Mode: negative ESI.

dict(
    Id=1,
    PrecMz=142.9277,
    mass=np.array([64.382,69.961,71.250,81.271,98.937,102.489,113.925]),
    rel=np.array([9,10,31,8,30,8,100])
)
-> Likely inorganic or metal-containing ion. Confidence 0.80. RT = 9.0 min Collision energy 21.5.

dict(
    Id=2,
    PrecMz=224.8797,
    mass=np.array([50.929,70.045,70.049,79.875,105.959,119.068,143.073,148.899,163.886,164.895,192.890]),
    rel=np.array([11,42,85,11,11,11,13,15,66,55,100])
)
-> Likely inorganic or metal-containing ion. Confidence 0.80. RT = 9.0 min Collision energy 21.5.

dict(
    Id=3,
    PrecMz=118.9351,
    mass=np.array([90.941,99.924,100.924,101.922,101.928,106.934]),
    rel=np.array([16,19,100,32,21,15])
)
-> Likely inorganic or metal-containing ion. A better scan would help confirm this. Confidence 0.78. The spectrum may be mixed. RT = 9.0 min Collision energy 21.5.

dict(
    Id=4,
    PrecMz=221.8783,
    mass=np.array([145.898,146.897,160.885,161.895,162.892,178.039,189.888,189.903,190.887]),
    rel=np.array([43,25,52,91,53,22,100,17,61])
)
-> Likely inorganic or metal-containing ion. Confidence 0.80. RT = 9.0 min Collision energy 21.5.

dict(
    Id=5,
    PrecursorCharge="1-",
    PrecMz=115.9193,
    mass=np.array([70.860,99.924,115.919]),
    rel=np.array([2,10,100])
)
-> Likely inorganic or metal-containing ion. A better scan would help confirm this. Confidence 0.78. RT = 9.0 min Collision energy 21.5.

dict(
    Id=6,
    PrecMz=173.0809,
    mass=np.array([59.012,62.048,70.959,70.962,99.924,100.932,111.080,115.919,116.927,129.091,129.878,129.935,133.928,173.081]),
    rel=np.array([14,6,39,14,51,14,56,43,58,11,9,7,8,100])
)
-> Likely inorganic or metal-containing ion. A better scan would help confirm this. Confidence 0.78. RT = 9.0 min Collision energy 21.5.

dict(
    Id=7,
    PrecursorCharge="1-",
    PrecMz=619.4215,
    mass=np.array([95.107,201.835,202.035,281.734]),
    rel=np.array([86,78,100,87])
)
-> Tentative composition C36H59O8-. A better scan would help confirm this. Some main peaks are unassigned, so the spectrum may be mixed. RT = 9.0 min Collision energy 21.5.

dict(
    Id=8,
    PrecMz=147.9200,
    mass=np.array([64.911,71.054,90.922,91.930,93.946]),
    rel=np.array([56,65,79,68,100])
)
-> Likely inorganic or metal-containing ion. Confidence 0.65. RT = 9.0 min Collision energy 21.5.

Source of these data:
Species: Solanum lycopersicum
Mass spectrometer: Thermo Q Exactive Plus Orbitrap
Preparation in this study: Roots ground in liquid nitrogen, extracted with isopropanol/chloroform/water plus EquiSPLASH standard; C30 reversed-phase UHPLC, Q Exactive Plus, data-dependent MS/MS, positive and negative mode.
This injection: extract: isopropanol/chloroform/methanol lipid extraction; material: roots; treatment: control (no waterlogging); method: C30 reversed phase, negative mode; strain: Moneymaker
Dataset: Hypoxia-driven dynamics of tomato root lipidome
